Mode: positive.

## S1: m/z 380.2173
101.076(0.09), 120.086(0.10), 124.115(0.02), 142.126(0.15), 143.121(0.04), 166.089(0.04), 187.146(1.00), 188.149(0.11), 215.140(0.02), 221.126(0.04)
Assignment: Likely formula C19H29N3O5 ([M+H]+, ion C19H30N3O5+). Class: Polypeptides. Confidence 0.89. tR 3.0 min.
Ranked candidates for C19H29N3O5 [M+H]+: Thr-Leu-Phe, CC(C)CC(NC(=O)C(N)C(C)O)C(=O)NC(Cc1ccccc1)C(=O)O (0.12); Thr-Ile-Phe, CCC(C)C(NC(=O)C(N)C(C)O)C(=O)NC(Cc1ccccc1)C(=O)O (0.11); none of these (0.77)
Peaks: 187.146 C9H19N2O2+ (C10H11NO3 lost)

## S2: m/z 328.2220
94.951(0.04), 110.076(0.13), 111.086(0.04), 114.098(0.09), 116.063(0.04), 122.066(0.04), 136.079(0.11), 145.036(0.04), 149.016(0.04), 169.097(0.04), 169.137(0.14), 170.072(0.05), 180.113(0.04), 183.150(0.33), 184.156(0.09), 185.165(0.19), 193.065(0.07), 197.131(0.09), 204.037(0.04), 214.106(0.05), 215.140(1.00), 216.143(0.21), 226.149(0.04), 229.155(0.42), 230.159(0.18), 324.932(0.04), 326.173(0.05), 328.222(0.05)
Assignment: Likely formula C16H29N3O4 ([M+H]+, ion C16H30N3O4+). Confidence 0.83. tR 2.5 min.
Ranked candidates for C16H29N3O4 [M+H]+: Diprotin B, CC(C)CC(NC(=O)C1CCCN1C(=O)C(N)C(C)C)C(=O)O (0.05); CCC(C)C(NC(=O)C1CCCN1C(=O)C(N)C(C)C)C(=O)O (0.04); Ile-Pro-Val, CCC(C)C(N)C(=O)N1CCCC1C(=O)NC(C(=O)O)C(C)C (0.04); Leu-Pro-Val, CC(C)CC(N)C(=O)N1CCCC1C(=O)NC(C(=O)O)C(C)C (0.03); none of these (0.84)
Peaks: 328.222 C16H30N3O4+ (precursor); 229.155 C11H21N2O3+ (C5H9NO lost); 215.140 C10H19N2O3+ (C6H11NO lost); 197.131 C10H17N2O2+ (C6H13NO2 lost); 185.165 C10H21N2O+ (C6H9NO3 lost); 183.150 C10H19N2O+ (C6H11NO3 lost); 170.072 C10H8N3+ (C6H22O4 lost)

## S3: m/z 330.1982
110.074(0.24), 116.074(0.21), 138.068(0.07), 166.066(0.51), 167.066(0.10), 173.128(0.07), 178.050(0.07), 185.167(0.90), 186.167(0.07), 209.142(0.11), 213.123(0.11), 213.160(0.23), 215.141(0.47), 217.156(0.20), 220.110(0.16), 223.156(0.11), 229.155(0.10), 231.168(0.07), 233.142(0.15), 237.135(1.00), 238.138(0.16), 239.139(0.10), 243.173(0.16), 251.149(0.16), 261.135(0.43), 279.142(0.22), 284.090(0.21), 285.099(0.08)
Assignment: Losses from the precursor: C3H9NO2 to 239.139. tR 2.7 min.

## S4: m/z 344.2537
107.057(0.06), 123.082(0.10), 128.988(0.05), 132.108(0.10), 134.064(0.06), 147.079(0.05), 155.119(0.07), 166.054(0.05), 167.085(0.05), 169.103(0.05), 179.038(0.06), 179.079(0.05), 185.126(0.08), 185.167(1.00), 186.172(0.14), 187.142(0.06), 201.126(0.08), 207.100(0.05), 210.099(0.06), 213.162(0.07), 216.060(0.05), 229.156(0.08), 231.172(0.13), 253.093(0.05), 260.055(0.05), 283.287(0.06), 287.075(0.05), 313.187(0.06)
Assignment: Best ion formula, uncertain: C17H34N3O4+. Confidence 0.88. tR 3.2 min.
Ranked candidates for C17H33N3O4 [M+H]+: Val-Ile-Ile, CCC(C)C(NC(=O)C(NC(=O)C(N)C(C)C)C(C)CC)C(=O)O (0.05); Leu-Val-Leu, CC(C)CC(N)C(=O)NC(C(=O)NC(CC(C)C)C(=O)O)C(C)C (0.04); Val-Leu-Ile, CCC(C)C(NC(=O)C(CC(C)C)NC(=O)C(N)C(C)C)C(=O)O (0.04); Val-Ile-Leu, CCC(C)C(NC(=O)C(N)C(C)C)C(=O)NC(CC(C)C)C(=O)O (0.03); Ile-Val-Leu, CCC(C)C(N)C(=O)NC(C(=O)NC(CC(C)C)C(=O)O)C(C)C (0.03); none of these (0.81)
Peaks: 231.172 C11H23N2O3+ (C6H11NO lost); 229.156 C11H21N2O3+ (C6H13NO lost); 213.162 C11H21N2O2+ (C6H13NO2 lost); 185.167 C10H21N2O+ (C7H13NO3 lost); 169.103 C13H13+ (C4H21N3O4 lost); 155.119 C8H15N2O+ (C9H19NO3 lost); 123.082 C8H11O+

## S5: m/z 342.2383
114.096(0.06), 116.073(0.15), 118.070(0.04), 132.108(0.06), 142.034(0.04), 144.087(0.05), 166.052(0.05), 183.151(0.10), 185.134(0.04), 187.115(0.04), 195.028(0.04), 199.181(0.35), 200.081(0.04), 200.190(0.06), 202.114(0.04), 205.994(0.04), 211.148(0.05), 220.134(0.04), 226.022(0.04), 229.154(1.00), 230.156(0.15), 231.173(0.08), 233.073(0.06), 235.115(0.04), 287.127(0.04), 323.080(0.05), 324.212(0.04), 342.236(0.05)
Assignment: Ion formula C17H32N3O4+; adduct and structure open. tR 2.9 min.

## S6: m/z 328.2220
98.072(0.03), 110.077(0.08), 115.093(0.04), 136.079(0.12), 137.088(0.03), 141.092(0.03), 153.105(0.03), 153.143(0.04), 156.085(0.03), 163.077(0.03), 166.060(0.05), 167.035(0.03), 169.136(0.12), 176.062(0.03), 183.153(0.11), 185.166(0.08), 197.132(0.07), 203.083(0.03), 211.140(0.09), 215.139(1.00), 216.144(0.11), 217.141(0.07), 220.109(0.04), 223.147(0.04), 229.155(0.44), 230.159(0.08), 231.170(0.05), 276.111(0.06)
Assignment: Likely formula C16H29N3O4 ([M+H]+, ion C16H30N3O4+). This scan alone may not settle the call. Confidence 0.78. tR 2.5 min.
Ranked candidates for C16H29N3O4 [M+H]+: Diprotin B, CC(C)CC(NC(=O)C1CCCN1C(=O)C(N)C(C)C)C(=O)O (0.04); CCC(C)C(NC(=O)C1CCCN1C(=O)C(N)C(C)C)C(=O)O (0.04); Ile-Pro-Val, CCC(C)C(N)C(=O)N1CCCC1C(=O)NC(C(=O)O)C(C)C (0.03); none of these (0.89)
Peaks: 231.170 C11H23N2O3+ (C5H7NO lost); 229.155 C11H21N2O3+ (C5H9NO lost); 223.147 C12H19N2O2+ (C4H11NO2 lost); 215.139 C10H19N2O3+ (C6H11NO lost); 185.166 C10H21N2O+ (C6H9NO3 lost)

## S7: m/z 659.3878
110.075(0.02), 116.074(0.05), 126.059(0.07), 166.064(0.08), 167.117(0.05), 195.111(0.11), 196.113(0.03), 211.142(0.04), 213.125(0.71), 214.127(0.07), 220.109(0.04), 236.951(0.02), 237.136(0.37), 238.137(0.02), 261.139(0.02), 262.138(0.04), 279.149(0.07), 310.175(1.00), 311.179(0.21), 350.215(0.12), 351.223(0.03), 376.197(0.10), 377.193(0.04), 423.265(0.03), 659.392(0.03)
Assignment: [M+H]+ of C32H50N8O7; a weak lead is CC(C)CC(NC(=O)C(Cc1cnc[nH]1)NC(=O)C(N)C(C)C)C(=O)N1CCCC1C(=O)N1CCCC1C(=O)N1CCCC1C(=O)O or something close to it. Class: Polypeptides. Confidence 0.52. tR 2.7 min.
Ranked candidates for C32H50N8O7 [M+H]+: CC(C)CC(NC(=O)C(Cc1cnc[nH]1)NC(=O)C(N)C(C)C)C(=O)N1CCCC1C(=O)N1CCCC1C(=O)N1CCCC1C(=O)O (0.34); CCC(C)C(NC(=O)C(Cc1cnc[nH]1)NC(=O)C(N)C(C)C)C(=O)N1CCCC1C(=O)N1CCCC1C(=O)N1CCCC1C(=O)O (in silico) (0.05); none of these (0.61)
Peaks: 659.392 C32H51N8O7+ (precursor); 376.197 C13H26N7O6+; 310.175 C10H24N5O6+; 220.109 C11H14N3O2+; 213.125 C10H17N2O3+

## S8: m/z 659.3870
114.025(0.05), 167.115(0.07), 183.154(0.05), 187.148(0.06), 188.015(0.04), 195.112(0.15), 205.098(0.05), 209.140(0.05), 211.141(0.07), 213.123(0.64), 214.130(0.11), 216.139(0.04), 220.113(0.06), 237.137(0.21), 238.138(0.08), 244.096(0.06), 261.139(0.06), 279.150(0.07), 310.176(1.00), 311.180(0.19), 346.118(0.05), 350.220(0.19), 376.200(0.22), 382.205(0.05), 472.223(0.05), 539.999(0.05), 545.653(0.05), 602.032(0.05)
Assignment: [M+H]+ of C32H50N8O7; a weak lead is CC(C)CC(NC(=O)C(Cc1cnc[nH]1)NC(=O)C(N)C(C)C)C(=O)N1CCCC1C(=O)N1CCCC1C(=O)N1CCCC1C(=O)O or something close to it. Class: Polypeptides. Confidence 0.52. tR 2.8 min.
Ranked candidates for C32H50N8O7 [M+H]+: CC(C)CC(NC(=O)C(Cc1cnc[nH]1)NC(=O)C(N)C(C)C)C(=O)N1CCCC1C(=O)N1CCCC1C(=O)N1CCCC1C(=O)O (0.34); CCC(C)C(NC(=O)C(Cc1cnc[nH]1)NC(=O)C(N)C(C)C)C(=O)N1CCCC1C(=O)N1CCCC1C(=O)N1CCCC1C(=O)O (in silico) (0.05); none of these (0.61)
Peaks: 472.223 C23H30N5O6+ (C9H21N3O lost); 376.200 C18H26N5O4+; 279.150 C18H19N2O+; 261.139 C18H17N2+; 237.137 C11H17N4O2+; 220.113 C16H14N+; 216.139 C14H18NO+; 214.130 C8H16N5O2+; 205.098 C11H13N2O2+; 187.148 C14H19+; 167.115 C4H15N4O3+

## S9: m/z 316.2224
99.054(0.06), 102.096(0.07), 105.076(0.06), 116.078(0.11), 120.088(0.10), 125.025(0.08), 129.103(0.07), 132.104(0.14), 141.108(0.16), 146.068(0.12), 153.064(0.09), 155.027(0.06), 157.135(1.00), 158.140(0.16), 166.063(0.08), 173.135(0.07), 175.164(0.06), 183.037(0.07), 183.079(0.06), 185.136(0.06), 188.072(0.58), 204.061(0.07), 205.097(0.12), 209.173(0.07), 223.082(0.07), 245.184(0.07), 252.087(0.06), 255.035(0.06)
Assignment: Likely formula C15H29N3O4 ([M+H]+, ion C15H30N3O4+). Confidence 0.82. tR 2.9 min.
Ranked candidates for C15H29N3O4 [M+H]+: Ala-Leu-Leu, CC(C)CC(NC(=O)C(CC(C)C)NC(=O)C(C)N)C(=O)O (0.20); Ala-Leu-Ile, CCC(C)C(NC(=O)C(CC(C)C)NC(=O)C(C)N)C(=O)O (0.10); Ala-Ile-Ile, CCC(C)C(NC(=O)C(NC(=O)C(C)N)C(C)CC)C(=O)O (0.09); Ala-Ile-Leu, CCC(C)C(NC(=O)C(C)N)C(=O)NC(CC(C)C)C(=O)O (0.07); none of these (0.54)
Peaks: 157.135 C8H17N2O+ (C7H13NO3 lost); 132.104 C6H14NO2+ (C9H16N2O2 lost); 129.103 C6H13N2O+ (C9H17NO3 lost); 125.025 C6H5O3+ (C9H25N3O lost)

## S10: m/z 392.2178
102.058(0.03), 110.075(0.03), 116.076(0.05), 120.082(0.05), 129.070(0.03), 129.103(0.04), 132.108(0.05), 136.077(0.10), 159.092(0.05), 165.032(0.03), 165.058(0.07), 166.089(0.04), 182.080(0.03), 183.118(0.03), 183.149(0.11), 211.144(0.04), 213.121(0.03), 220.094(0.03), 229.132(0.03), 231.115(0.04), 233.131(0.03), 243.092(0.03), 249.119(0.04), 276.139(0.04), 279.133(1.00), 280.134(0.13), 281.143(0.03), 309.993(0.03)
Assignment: Small ions: 120.082 C8H10N+. Candidate ion formulas, none certain: C20H30N3O5+, score 0.12. tR 2.7 min.

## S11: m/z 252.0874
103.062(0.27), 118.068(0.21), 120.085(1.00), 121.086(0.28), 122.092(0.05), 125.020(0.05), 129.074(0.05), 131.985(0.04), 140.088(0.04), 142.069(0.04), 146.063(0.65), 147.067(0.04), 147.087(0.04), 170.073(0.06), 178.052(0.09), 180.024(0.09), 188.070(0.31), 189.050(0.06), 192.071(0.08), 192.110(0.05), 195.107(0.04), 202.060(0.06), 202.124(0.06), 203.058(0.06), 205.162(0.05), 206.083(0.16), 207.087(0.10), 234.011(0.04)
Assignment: Best ion formula, uncertain: C12H14NO5+. This scan alone may not settle the call. Much of the strong signal is not assigned to this ion. tR 2.7 min.

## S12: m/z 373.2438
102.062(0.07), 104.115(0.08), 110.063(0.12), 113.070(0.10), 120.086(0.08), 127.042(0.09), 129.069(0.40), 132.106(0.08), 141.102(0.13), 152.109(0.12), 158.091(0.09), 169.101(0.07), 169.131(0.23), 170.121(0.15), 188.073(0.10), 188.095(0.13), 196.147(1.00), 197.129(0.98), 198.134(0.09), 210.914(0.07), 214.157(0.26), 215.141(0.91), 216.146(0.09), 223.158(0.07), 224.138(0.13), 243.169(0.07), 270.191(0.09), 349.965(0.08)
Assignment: Likely formula C17H32N4O5 ([M+H]+, ion C17H33N4O5+). This scan alone may not settle the call. Confidence 0.81. tR 2.8 min.
Peaks: 215.141 C10H19N2O3+ (C7H14N2O2 lost); 214.157 C10H20N3O2+ (C7H13NO3 lost); 197.129 C10H17N2O2+ (C7H16N2O3 lost); 196.147 C10H18N3O+ (C7H15NO4 lost); 188.095 C11H12N2O+•; 188.073 C11H10NO2+ (C6H23N3O3 lost); 152.109 C9H14NO+; 141.102 C7H13N2O+; 129.069 C10H9+

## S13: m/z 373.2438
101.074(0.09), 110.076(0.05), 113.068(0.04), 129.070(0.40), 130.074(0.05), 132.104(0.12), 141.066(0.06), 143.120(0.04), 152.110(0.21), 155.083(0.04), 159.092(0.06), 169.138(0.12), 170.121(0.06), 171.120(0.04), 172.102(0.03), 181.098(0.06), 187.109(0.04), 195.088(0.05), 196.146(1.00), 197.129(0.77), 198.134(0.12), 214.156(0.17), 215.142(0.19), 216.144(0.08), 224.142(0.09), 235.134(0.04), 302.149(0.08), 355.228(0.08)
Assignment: [M+H]+ of C17H32N4O5; a weak lead is Gln-Ile-Leu, CCC(C)C(NC(=O)C(N)CCC(N)=O)C(=O)NC(CC(C)C)C(=O)O or something close to it. Confidence 0.50. tR 2.8 min.
Peaks: 215.142 C10H19N2O3+ (C7H14N2O2 lost); 214.156 C10H20N3O2+ (C7H13NO3 lost); 197.129 C10H17N2O2+ (C7H16N2O3 lost); 196.146 C10H18N3O+ (C7H15NO4 lost); 195.088 C8H11N4O2+ (C9H22O3 lost); 181.098 C9H13N2O2+ (C8H20N2O3 lost); 159.092 C10H11N2+; 155.083 C7H11N2O2+; 141.066 C6H9N2O2+; 129.070 C10H9+

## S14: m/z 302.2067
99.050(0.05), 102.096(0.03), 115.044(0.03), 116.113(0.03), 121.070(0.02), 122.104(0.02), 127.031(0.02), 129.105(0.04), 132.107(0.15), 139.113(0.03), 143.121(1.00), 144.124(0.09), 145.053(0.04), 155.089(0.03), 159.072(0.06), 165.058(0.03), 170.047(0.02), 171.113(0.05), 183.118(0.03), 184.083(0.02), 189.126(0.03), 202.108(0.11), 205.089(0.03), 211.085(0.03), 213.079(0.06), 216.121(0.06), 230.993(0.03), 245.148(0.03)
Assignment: Likely formula C14H27N3O4 ([M+H]+, ion C14H28N3O4+). Much of the strong signal is not assigned to this ion. tR 2.9 min.

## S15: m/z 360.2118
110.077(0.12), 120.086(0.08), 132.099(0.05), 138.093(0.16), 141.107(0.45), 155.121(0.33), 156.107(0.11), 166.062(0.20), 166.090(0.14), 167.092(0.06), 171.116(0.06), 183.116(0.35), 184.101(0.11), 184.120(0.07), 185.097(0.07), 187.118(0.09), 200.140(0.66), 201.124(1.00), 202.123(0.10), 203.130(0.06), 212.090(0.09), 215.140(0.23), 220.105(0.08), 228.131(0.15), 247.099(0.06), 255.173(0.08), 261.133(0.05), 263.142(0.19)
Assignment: Best ion formula, uncertain: C16H30N3O6+. Confidence 0.57. tR 2.9 min.
Ranked candidates for C16H29N3O6 [M+H]+: Asp-Ile-Leu, CCC(C)C(NC(=O)C(N)CC(=O)O)C(=O)NC(CC(C)C)C(=O)O (0.18); Asp-Ile-Ile, CCC(C)C(NC(=O)C(NC(=O)C(N)CC(=O)O)C(C)CC)C(=O)O (0.11); Asp-Leu-Leu, CC(C)CC(NC(=O)C(CC(C)C)NC(=O)C(N)CC(=O)O)C(=O)O (0.09); Asp-Leu-Ile, CCC(C)C(NC(=O)C(CC(C)C)NC(=O)C(N)CC(=O)O)C(=O)O (0.04); none of these (0.58)
Peaks: 263.142 C14H19N2O3+ (C2H11NO3 lost); 255.173 C13H23N2O3+ (C3H7NO3 lost); 215.140 C10H19N2O3+ (C6H11NO3 lost); 212.090 C5H14N3O6+ (C11H16 lost); 202.123 C13H16NO+ (C3H14N2O5 lost); 201.124 C9H17N2O3+ (C7H13NO3 lost); 200.140 C9H18N3O2+ (C7H12O4 lost); 185.097 C13H13O+ (C3H17N3O5 lost); 184.101 C12H12N2+•; 166.062 C7H8N3O2+ (C9H22O4 lost)

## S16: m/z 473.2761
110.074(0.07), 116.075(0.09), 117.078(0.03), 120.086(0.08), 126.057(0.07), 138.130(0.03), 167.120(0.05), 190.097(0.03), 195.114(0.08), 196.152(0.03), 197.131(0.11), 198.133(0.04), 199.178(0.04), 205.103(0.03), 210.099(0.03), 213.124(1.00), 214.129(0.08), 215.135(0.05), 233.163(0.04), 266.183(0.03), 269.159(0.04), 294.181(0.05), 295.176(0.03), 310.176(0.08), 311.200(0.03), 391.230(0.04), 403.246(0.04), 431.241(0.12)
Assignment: Likely formula C25H36N4O5 ([M+H]+, ion C25H37N4O5+). Class: Polypeptides. This scan alone may not settle the call. Confidence 0.91. tR 3.0 min.
Ranked candidates for C25H36N4O5 [M+H]+: Ile-Phe-Pro-Pro, CCC(C)C(N)C(=O)NC(Cc1ccccc1)C(=O)N1CCCC1C(=O)N1CCCC1C(=O)O (0.10); CCC(C)C(NC(=O)C(N)Cc1ccccc1)C(=O)N1CCCC1C(=O)N1CCCC1C(=O)O (in silico) (0.10); CC(C)CC(NC(=O)C(N)Cc1ccccc1)C(=O)N1CCCC1C(=O)N1CCCC1C(=O)O (in silico) (0.09); none of these (0.71)
Peaks: 431.241 C23H33N3O5+•; 310.176 C15H24N3O4+ (C10H13NO lost); 294.181 C15H24N3O3+ (C10H13NO2 lost); 213.124 C10H17N2O3+; 197.131 C10H17N2O2+; 195.114 C10H15N2O2+; 167.120 C9H15N2O+; 126.057 C6H8NO2+

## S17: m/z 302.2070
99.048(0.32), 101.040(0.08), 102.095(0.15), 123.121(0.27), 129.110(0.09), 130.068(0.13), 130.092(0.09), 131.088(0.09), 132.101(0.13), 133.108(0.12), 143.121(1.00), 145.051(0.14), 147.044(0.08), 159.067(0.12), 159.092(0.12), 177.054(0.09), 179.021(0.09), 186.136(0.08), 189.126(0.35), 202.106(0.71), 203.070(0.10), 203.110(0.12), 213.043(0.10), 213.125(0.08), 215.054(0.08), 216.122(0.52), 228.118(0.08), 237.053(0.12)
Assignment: Best ion formula, uncertain: C14H28N3O4+. This scan alone may not settle the call. Much of the strong signal is not assigned to this ion. tR 2.9 min.

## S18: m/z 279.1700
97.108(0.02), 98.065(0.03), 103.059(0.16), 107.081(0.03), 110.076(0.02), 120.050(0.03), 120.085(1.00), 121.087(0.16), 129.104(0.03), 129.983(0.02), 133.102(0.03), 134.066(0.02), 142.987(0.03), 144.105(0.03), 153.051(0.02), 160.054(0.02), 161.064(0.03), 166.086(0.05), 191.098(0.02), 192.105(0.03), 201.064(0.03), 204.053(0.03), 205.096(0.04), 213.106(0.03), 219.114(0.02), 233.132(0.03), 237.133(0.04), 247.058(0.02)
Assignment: Ion formula C15H23N2O3+; adduct and structure open. This scan alone may not settle the call. Much of the strong signal is not assigned to this ion. tR 2.9 min.

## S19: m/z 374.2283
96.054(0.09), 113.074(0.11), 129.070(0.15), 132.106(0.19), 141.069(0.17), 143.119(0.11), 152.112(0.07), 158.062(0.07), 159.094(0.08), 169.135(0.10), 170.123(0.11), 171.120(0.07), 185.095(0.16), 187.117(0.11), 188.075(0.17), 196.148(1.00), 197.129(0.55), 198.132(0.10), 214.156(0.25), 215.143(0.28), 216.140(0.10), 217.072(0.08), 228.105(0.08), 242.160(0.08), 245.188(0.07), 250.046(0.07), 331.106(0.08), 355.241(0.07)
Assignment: Likely formula C17H31N3O6 ([M+H]+, ion C17H32N3O6+). This scan alone may not settle the call. Confidence 0.84. tR 2.8 min.
Peaks: 245.188 C12H25N2O3+ (C5H7NO3 lost); 228.105 C14H14NO2+ (C3H18N2O4 lost); 217.072 C9H13O6+ (C8H19N3 lost); 216.140 C14H18NO+ (C3H14N2O5 lost); 215.143 C15H19O+ (C2H13N3O5 lost); 214.156 C10H20N3O2+ (C7H12O4 lost); 197.129 C10H17N2O2+ (C7H15NO4 lost); 185.095 C11H11N3+•; 169.135 C9H17N2O+; 158.062 C10H8NO+; 143.119 C7H15N2O+; 129.070 C10H9+

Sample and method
Source: Trachymyrmex septentrionalis fungus garden with Trichoderma
Mass spectrometer: impact
Sample: extract: dichloromethane-methanol 2:1; treatment: Trichoderma sp. JKS1879; material: fungus garden
Project: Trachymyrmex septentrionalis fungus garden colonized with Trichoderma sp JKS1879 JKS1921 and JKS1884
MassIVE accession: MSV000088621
